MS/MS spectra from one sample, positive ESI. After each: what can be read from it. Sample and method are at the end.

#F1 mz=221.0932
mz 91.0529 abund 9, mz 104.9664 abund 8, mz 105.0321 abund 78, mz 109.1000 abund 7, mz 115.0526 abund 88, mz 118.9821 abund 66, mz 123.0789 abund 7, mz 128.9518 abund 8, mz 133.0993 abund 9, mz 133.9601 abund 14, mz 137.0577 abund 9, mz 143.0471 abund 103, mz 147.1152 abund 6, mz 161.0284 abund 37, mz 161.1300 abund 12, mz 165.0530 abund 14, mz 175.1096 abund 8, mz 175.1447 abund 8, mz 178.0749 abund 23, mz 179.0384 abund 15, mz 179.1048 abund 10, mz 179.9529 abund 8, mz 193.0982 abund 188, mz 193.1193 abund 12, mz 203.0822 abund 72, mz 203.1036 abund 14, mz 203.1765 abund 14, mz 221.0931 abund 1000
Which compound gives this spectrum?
Precursor loses H2O to 203.0822, CO to 193.0982, C6H6 to 143.0471. Tentative formulas, best first: C14H14NaO+ (score 0.08, explains 45%). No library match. RT 8.0 min.

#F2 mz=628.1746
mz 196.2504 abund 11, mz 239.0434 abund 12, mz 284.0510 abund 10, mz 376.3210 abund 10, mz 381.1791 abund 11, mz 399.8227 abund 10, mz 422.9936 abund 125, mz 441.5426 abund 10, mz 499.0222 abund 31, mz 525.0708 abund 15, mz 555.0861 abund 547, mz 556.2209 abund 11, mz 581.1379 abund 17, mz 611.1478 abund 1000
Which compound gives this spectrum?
Precursor loses NH3 to 611.1478. Tentative formulas, best first: C33H30N3O8S+ (score 0.23, explains 81%). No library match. RT 8.0 min.

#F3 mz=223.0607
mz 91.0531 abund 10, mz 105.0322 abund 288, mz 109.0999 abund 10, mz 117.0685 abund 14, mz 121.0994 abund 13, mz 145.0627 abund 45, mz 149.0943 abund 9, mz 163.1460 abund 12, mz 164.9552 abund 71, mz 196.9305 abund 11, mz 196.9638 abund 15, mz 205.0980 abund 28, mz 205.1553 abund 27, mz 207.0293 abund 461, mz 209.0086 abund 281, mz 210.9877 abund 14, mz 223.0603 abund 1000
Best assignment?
Reads as siloxane background ion. This scan alone may not settle the call. RT 8.3 min.

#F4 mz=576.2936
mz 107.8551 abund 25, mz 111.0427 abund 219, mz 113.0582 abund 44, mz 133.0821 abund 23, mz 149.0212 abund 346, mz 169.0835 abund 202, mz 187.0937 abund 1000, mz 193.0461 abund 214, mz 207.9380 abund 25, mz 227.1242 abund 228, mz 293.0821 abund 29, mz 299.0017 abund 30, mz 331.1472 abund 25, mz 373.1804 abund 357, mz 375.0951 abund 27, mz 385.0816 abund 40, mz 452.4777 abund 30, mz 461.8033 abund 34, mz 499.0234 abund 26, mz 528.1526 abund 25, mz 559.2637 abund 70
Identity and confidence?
No formula scored well. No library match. RT 8.5 min.

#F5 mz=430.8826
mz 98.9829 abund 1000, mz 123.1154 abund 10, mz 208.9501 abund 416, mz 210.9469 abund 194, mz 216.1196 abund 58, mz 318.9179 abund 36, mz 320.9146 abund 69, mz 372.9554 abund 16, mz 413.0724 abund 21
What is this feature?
Reads as inorganic or metal-containing ion. RT 8.6 min.

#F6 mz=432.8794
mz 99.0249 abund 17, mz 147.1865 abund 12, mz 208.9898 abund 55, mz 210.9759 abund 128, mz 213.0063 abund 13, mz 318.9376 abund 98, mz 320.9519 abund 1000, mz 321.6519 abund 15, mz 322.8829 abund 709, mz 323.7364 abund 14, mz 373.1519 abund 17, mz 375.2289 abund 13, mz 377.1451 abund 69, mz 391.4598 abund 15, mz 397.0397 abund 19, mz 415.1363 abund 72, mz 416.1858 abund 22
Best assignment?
Reads as inorganic or metal-containing ion. This scan alone may not settle the call. RT 8.6 min.

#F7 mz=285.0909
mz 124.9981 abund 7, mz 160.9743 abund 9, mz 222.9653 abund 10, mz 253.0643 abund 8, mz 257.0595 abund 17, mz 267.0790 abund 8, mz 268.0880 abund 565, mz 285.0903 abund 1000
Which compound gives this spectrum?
Tentative formulas, best first: C20H13O2+ (score 0.80, explains 79%); C12H17N2O4S+ (score 0.19, explains 86%). If right, neutral C20H12O2, [M+H]+. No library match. RT 8.7 min.

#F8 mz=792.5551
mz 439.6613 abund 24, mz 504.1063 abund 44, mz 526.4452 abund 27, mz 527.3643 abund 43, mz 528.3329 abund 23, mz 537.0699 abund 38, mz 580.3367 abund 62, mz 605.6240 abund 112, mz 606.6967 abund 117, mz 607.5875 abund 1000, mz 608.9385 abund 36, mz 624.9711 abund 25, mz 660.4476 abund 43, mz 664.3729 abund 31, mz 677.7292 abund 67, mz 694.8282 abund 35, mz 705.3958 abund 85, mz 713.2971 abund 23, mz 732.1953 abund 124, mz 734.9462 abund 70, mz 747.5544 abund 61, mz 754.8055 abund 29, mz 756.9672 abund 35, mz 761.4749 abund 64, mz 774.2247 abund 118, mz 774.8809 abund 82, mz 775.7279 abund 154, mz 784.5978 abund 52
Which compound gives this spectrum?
Ion formula probably C45H79NO8P+. RT 8.9 min.

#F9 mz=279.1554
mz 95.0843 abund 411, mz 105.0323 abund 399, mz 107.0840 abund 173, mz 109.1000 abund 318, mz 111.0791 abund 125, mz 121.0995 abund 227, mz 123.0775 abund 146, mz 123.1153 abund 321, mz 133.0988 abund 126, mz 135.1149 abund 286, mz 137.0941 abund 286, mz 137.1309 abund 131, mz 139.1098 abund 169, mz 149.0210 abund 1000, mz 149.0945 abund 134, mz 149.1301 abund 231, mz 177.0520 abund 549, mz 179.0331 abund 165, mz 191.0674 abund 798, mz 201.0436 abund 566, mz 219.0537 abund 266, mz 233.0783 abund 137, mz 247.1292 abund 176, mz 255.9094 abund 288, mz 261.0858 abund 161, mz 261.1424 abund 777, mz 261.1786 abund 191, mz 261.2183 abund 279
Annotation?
Precursor loses CH4O to 247.1292. No formula scored well. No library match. RT 9.0 min.

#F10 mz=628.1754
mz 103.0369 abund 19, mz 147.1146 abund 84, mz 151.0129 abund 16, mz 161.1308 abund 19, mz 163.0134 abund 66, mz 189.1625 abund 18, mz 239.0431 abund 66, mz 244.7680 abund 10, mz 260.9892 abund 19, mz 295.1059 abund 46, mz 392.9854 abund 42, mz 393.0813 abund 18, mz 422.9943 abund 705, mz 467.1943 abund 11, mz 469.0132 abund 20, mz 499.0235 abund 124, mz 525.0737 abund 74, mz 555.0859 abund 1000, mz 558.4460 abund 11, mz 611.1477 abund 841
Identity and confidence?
Precursor loses NH3 to 611.1477. Tentative formulas, best first: C27H31N3NaO13+ (score 0.15, explains 92%). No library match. RT 9.2 min.

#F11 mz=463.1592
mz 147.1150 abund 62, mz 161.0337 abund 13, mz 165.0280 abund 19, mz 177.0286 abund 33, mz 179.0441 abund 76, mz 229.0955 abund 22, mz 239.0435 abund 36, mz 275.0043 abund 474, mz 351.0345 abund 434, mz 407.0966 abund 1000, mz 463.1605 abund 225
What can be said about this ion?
Precursor loses C4H8 to 407.0966. Tentative formulas, best first: C22H24N4NaO6+ (score 0.10, explains 96%). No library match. RT 9.3 min.

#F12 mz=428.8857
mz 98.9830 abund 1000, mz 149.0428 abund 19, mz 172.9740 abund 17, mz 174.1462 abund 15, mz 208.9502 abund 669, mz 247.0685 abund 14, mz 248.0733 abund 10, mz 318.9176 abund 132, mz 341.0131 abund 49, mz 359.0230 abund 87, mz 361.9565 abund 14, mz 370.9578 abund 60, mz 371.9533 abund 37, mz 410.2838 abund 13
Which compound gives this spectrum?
Reads as inorganic or metal-containing ion. RT 9.5 min.

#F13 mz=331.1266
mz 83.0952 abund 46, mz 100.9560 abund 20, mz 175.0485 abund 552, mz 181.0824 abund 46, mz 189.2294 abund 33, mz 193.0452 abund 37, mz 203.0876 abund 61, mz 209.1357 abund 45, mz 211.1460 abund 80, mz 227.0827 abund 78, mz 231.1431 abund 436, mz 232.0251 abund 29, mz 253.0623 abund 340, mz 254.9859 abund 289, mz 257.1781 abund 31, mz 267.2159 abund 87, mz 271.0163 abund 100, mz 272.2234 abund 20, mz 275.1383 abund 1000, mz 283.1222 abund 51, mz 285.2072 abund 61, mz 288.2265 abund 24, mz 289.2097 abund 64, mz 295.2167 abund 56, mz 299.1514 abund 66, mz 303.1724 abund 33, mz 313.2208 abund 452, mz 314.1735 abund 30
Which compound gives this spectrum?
Ion formula probably C15H20N2NaO5+. RT 9.6 min.
Assigned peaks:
227.0827 = C13H11N2O2+
181.0824 = C5H13N2O5+
175.0485 = C7H8N2NaO2+

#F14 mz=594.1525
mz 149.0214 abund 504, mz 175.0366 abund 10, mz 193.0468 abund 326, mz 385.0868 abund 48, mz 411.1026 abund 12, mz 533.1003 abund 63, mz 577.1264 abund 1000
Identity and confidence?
Precursor loses NH3 to 577.1264. Tentative formulas, best first: C23H27F3N3O12+ (score 0.20, explains 100%). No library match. RT 9.6 min.

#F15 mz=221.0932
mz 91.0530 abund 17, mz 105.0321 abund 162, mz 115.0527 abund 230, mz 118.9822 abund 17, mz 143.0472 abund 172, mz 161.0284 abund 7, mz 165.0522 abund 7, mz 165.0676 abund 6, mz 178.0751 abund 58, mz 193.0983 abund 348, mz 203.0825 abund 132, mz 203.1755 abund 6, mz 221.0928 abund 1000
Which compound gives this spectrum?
Precursor loses H2O to 203.0825, CO to 193.0983, C6H6 to 143.0472. Tentative formulas, best first: C14H14NaO+ (score 0.13, explains 70%). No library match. RT 9.8 min.

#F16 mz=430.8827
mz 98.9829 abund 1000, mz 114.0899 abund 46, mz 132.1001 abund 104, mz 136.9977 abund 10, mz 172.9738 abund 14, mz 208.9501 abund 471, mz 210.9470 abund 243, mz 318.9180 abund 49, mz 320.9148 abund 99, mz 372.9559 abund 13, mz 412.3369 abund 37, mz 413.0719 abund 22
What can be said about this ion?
Reads as inorganic or metal-containing ion. RT 9.8 min.

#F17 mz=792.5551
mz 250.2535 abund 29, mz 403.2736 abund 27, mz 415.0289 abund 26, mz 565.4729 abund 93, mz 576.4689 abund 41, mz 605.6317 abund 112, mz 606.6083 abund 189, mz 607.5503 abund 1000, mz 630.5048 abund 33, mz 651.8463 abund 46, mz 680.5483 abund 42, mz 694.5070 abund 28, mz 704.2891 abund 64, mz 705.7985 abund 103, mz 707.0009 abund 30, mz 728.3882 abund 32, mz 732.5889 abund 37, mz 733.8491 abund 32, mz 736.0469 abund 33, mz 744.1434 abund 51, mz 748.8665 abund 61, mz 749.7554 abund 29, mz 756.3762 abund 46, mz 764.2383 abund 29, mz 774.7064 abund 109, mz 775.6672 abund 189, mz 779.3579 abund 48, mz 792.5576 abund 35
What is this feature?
Ion formula probably C45H79NO8P+. RT 10.1 min.
Assigned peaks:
792.5576 = C45H79NO8P+ precursor
606.6083 = C44H78+•
565.4729 = C35H66O3P+

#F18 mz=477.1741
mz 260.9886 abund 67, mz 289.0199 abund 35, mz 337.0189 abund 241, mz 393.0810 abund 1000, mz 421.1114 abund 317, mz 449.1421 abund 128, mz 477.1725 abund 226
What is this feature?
Precursor loses C2H4 to 449.1421, C4H8 to 421.1114. Tentative formulas, best first: C24H29O10+ (score 0.36, explains 100%). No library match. RT 10.1 min.

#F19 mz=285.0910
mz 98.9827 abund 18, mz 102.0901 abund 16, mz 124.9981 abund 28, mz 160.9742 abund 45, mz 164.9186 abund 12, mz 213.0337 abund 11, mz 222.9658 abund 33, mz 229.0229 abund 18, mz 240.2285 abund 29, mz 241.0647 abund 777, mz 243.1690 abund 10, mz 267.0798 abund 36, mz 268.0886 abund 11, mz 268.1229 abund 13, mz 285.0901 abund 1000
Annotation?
Tentative formulas, best first: C20H13O2+ (score 0.81, explains 47%); C12H17N2O4S+ (score 0.14, explains 53%). If right, neutral C20H12O2, [M+H]+. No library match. RT 10.3 min.

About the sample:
Organism or sample type: Homo sapiens
Acquired on: LTQ Orbitrap Velos
Study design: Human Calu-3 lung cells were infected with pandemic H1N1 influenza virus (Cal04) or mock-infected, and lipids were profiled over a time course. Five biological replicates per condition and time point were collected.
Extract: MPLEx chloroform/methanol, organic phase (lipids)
Treatment: pandemic H1N1 influenza virus (Cal04)
Strain: Calu-3
Method: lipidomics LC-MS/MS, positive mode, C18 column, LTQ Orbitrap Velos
Material: cultured lung cells, lipid extract
Time: 48 h
Data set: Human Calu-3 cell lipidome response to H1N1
Tags: omics, lipidomics, H7N9
MassIVE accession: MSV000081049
